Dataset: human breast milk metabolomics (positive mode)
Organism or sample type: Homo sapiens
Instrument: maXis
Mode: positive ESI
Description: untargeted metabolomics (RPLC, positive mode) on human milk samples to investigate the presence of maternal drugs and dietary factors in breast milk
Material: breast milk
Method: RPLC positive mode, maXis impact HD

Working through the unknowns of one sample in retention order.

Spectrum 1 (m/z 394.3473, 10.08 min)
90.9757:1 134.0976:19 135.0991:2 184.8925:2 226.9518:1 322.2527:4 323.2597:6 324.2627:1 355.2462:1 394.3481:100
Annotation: Ion C28H44N+, likely [M+H]+ of C28H43N; structure open. This scan alone may not settle the call.
Annotated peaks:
  m/z 134.0976 C9H12N+
  m/z 322.2527 C23H32N+ loss of C5H12
  m/z 394.3481 C28H44N+ (precursor)
Structure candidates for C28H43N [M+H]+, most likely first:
  DODPA, CC(C)(C)CC(C)(C)c1ccc(Nc2ccc(C(C)(C)CC(C)(C)C)cc2)cc1: 0.30
  CCC(C)CC(C)(C)c1ccc(Nc2ccc(C(C)(C)CC(C)(C)C)cc2)cc1: 0.07
  something else: 0.63

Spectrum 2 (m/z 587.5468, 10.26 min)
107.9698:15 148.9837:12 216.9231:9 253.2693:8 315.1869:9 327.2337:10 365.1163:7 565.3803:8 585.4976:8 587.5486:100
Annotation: Best ion formula, uncertain: C36H72N2NaO2+. Another ion of the same compound would help confirm this.

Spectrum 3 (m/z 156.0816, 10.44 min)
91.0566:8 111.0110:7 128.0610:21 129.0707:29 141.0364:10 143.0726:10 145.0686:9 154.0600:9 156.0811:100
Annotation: Ion C11H10N+, likely [M+H]+ of C11H9N; structure open.
Annotated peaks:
  m/z 129.0707 C10H9+ loss of HCN
  m/z 156.0811 C11H10N+ (precursor)
Structure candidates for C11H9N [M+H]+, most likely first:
  2-methylidene-1,3-dihydroindene-1-carbonitrile, C=C1Cc2ccccc2C1C#N: 0.11
  5-phenylpenta-2,4-dienenitrile, N#CC=CC=Cc1ccccc1: 0.04
  something else: 0.85

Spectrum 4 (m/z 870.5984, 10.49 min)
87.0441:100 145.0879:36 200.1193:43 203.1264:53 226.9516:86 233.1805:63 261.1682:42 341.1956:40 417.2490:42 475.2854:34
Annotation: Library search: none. No formula scored well. By mass alone: 87.0441 C4H7O2+.

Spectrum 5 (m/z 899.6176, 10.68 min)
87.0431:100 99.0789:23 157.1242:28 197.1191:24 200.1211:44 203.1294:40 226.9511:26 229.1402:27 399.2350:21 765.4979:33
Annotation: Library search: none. No formula scored well. By mass alone: 157.1242 C9H17O2+, 87.0431 C4H7O2+.

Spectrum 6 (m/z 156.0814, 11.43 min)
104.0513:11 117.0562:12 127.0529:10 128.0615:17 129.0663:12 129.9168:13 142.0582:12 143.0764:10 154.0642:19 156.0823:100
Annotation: Ion C11H10N+, likely [M+H]+ of C11H9N; structure open.

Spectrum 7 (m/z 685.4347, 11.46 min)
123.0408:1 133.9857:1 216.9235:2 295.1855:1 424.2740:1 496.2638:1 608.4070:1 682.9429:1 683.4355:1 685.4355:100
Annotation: Best ion formula, uncertain: C42H63NaO4P+. Another ion of the same compound would help confirm this.

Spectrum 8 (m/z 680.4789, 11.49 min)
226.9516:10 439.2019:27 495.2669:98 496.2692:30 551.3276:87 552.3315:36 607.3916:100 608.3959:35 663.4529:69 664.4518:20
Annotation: Tentatively Tris(2,4-di-tert-butylphenyl)phosphate, CC(C)(C)c1ccc(OP(=O)(Oc2ccc(C(C)(C)C)cc2C(C)(C)C)Oc2ccc(C(C)(C)C)cc2C(C)(C)C)c(C(C)(C)C)c1 (C42H63O4P, [M+NH4]+). Likely class: Organic phosphoric acids and derivatives.
Annotated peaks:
  m/z 439.2019 C26H32O4P+
  m/z 495.2669 C30H40O4P+
  m/z 551.3276 C34H48O4P+
  m/z 607.3916 C38H56O4P+ loss of C4H11N
  m/z 663.4529 C42H64O4P+ loss of NH3
  m/z 664.4518 C41H63NO4P+ loss of CH4
Structure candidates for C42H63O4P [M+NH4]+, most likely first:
  Tris(2,4-di-tert-butylphenyl)phosphate, CC(C)(C)c1ccc(OP(=O)(Oc2ccc(C(C)(C)C)cc2C(C)(C)C)Oc2ccc(C(C)(C)C)cc2C(C)(C)C)c(C(C)(C)C)c1: 0.58
  something else: 0.42

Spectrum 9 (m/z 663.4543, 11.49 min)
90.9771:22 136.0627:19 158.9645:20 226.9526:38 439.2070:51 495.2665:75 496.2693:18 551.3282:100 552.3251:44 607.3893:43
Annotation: Ion C42H64O4P+, likely [M+H]+ of C42H63O4P; structure open.

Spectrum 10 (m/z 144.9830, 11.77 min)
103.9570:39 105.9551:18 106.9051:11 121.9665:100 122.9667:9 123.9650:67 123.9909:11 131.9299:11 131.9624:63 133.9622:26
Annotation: Likely inorganic or metal-containing ion.

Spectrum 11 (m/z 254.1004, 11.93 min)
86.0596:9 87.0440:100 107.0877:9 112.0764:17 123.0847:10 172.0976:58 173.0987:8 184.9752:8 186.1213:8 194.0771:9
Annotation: Tentatively 2-[acetyl(2-acetyloxyethyl)amino]ethyl acetate, CC(=O)OCCN(CCOC(C)=O)C(C)=O (C10H17NO5, [M+Na]+). This scan alone may not settle the call.
Annotated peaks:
  m/z 86.0596 C4H8NO+
  m/z 87.0440 C4H7O2+
  m/z 112.0764 C6H10NO+
  m/z 172.0976 C8H14NO3+ loss of C2H3NaO2
Structure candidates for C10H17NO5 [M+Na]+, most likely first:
  2-[acetyl(2-acetyloxyethyl)amino]ethyl acetate, CC(=O)OCCN(CCOC(C)=O)C(C)=O: 0.59
  something else: 0.41

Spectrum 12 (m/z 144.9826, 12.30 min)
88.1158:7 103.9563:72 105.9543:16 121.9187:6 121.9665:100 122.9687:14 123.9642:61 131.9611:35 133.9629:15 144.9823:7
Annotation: Likely inorganic or metal-containing ion.

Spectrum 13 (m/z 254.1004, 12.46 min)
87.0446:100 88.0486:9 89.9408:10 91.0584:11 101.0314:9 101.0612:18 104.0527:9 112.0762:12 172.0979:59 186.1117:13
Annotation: Tentatively 2-[acetyl(2-acetyloxyethyl)amino]ethyl acetate, CC(=O)OCCN(CCOC(C)=O)C(C)=O (C10H17NO5, [M+Na]+). This scan alone may not settle the call.
Annotated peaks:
  m/z 87.0446 C4H7O2+
  m/z 101.0612 C5H9O2+
  m/z 112.0762 C6H10NO+
  m/z 172.0979 C8H14NO3+ loss of C2H3NaO2
Structure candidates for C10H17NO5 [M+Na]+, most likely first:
  2-[acetyl(2-acetyloxyethyl)amino]ethyl acetate, CC(=O)OCCN(CCOC(C)=O)C(C)=O: 0.59
  something else: 0.41

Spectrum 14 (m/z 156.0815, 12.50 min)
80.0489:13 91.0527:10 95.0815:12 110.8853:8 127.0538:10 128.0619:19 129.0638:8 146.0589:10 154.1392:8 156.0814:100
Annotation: Best ion formula, uncertain: C11H10N+.

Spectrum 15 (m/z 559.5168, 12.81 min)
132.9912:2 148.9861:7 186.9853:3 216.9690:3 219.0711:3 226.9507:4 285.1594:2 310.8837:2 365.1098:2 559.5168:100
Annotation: Best ion formula, uncertain: C34H68N2NaO2+. Another ion of the same compound would help confirm this.

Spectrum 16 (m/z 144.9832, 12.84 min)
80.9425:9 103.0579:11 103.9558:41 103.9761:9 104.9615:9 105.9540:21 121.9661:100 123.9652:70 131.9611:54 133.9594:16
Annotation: Likely inorganic or metal-containing ion.

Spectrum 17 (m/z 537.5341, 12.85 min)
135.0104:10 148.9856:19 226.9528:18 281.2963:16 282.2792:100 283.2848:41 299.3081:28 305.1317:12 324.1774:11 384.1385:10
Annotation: Ion C34H69N2O2+, likely [M+H]+ of C34H68N2O2; structure open. This scan alone may not settle the call.
Annotated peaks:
  m/z 281.2963 C18H37N2+
  m/z 282.2792 C18H36NO+
  m/z 299.3081 C18H39N2O+
Structure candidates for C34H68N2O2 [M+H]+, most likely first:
  N-[2-(hexadecanoylamino)ethyl]hexadecanamide, CCCCCCCCCCCCCCCC(=O)NCCNC(=O)CCCCCCCCCCCCCCC: 0.24
  2-hexyl-N-[2-(2-hexyldecanoylamino)ethyl]decanamide, CCCCCCCCC(CCCCCC)C(=O)NCCNC(=O)C(CCCCCC)CCCCCCCC: 0.03
  something else: 0.73

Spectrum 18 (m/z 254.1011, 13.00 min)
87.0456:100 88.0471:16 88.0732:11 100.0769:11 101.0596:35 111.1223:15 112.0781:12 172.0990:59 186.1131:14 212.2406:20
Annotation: Ion C10H17NNaO5+, likely [M+Na]+ of C10H17NO5; structure open. Likely class: Carboxylic acids and derivatives. This scan alone may not settle the call.
Annotated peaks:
  m/z 87.0456 C4H7O2+
  m/z 100.0769 C5H10NO+
  m/z 101.0596 C5H9O2+
  m/z 172.0990 C8H14NO3+ loss of C2H3NaO2
  m/z 186.1131 C9H16NO3+ loss of CHNaO2
Structure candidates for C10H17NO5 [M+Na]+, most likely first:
  2-[acetyl(2-acetyloxyethyl)amino]ethyl acetate, CC(=O)OCCN(CCOC(C)=O)C(C)=O: 0.37
  something else: 0.63

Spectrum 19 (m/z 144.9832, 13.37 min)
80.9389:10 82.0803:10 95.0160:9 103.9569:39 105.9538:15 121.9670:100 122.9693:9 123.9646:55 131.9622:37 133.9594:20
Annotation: Likely inorganic or metal-containing ion.

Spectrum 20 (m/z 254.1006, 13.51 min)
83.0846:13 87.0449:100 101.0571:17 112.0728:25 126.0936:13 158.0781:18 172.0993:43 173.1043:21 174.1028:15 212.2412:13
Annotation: Ion C10H17NNaO5+, likely [M+Na]+ of C10H17NO5; structure open. Likely class: Carboxylic acids and derivatives. This scan alone may not settle the call.
Annotated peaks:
  m/z 83.0846 C6H11+
  m/z 87.0449 C4H7O2+
  m/z 112.0728 C4H11NNaO+
  m/z 158.0781 C5H13NNaO3+ loss of C5H4O2
Structure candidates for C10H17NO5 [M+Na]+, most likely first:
  2-[acetyl(2-acetyloxyethyl)amino]ethyl acetate, CC(=O)OCCN(CCOC(C)=O)C(C)=O: 0.37
  something else: 0.63

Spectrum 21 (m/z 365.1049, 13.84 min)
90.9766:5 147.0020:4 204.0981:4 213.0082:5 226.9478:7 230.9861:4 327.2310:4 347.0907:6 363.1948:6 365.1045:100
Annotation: Best ion formula, uncertain: C12H22NaO11+. This scan alone may not settle the call.

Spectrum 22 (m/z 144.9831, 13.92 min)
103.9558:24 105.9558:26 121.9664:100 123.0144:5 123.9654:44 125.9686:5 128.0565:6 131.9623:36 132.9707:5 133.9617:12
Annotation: Likely inorganic or metal-containing ion.

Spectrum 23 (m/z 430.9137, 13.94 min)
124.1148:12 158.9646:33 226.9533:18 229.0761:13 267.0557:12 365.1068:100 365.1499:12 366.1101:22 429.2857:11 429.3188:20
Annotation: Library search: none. No formula scored well.
